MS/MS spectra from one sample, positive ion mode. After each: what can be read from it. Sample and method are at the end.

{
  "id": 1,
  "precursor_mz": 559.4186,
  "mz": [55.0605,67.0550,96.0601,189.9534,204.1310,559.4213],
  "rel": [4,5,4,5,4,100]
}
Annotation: Ion formula probably C29H60NaO8+. This ion alone may not settle the call. RT 873 s.

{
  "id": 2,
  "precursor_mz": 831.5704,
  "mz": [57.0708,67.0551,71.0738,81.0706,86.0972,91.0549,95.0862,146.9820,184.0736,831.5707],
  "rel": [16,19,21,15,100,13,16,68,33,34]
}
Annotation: Likely the lipid PC 38:5 (C46H82NO8P, [M+Na]+). The selected precursor is its M+1 isotope peak. Confidence 0.73. RT 849 s.

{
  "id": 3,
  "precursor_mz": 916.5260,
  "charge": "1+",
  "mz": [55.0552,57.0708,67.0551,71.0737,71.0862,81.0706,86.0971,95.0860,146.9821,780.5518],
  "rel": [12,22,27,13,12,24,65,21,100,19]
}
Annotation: Unknown. RT 930 s.

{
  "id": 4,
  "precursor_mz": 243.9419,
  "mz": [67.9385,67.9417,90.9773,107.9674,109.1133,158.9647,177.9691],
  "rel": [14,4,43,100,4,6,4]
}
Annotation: Likely inorganic or metal-containing ion. Confidence 0.80. RT 925 s.

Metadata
Sample origin: Mus musculus
Instrument: Q Exactive
Preparation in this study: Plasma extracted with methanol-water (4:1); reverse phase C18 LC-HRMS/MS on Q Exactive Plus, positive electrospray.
Run details: health: healthy; extract: methanol-water (4:1); strain: C57Bl/6j; material: blood plasma; method: C18 positive, Q Exactive Plus; treatment: prebiotic
Data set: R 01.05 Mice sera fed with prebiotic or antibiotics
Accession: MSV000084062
